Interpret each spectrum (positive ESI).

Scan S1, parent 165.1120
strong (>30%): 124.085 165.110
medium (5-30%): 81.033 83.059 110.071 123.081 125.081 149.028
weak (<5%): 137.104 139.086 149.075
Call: Formula candidates: C8H13N4+ (score 0.09, explains 63%). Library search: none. RT 14.5 min.

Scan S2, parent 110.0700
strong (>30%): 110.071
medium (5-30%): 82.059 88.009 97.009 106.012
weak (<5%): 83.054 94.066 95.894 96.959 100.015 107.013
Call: Composition C5H8N3+; not identified further. This scan alone may not settle the call. RT 14.5 min.

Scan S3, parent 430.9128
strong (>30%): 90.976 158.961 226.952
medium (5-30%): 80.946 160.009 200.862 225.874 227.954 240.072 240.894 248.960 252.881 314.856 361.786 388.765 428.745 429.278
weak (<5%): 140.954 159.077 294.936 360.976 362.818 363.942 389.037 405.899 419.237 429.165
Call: Reads as inorganic or metal-containing ion. RT 14.5 min.

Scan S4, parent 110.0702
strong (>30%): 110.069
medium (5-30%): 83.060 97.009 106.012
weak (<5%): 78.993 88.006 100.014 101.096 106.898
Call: Ion formula probably C5H8N3+. This scan alone may not settle the call. RT 14.5 min.

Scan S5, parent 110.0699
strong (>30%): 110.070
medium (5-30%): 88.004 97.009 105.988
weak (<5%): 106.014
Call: Composition C5H8N3+; not identified further. This scan alone may not settle the call. RT 14.5 min.

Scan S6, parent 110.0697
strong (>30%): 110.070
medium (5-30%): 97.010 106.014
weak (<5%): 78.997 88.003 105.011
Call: Composition C5H8N3+; not identified further. This scan alone may not settle the call. RT 14.5 min.

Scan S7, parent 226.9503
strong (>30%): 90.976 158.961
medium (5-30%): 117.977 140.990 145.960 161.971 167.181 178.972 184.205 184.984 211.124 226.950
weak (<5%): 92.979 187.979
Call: Reads as inorganic or metal-containing ion. RT 14.5 min.

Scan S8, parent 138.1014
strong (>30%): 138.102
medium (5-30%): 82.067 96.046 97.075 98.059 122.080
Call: Composition C7H12N3+; not identified further. RT 14.5 min.

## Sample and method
Sample origin: Citrus sinensis
Instrument: maXis 4G
Preparation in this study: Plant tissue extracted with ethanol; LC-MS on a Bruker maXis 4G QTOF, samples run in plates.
Run details: genotype: rootstock: Swingle; strain: Valencia; hlb disease rating: 5; material: Budwood
Project: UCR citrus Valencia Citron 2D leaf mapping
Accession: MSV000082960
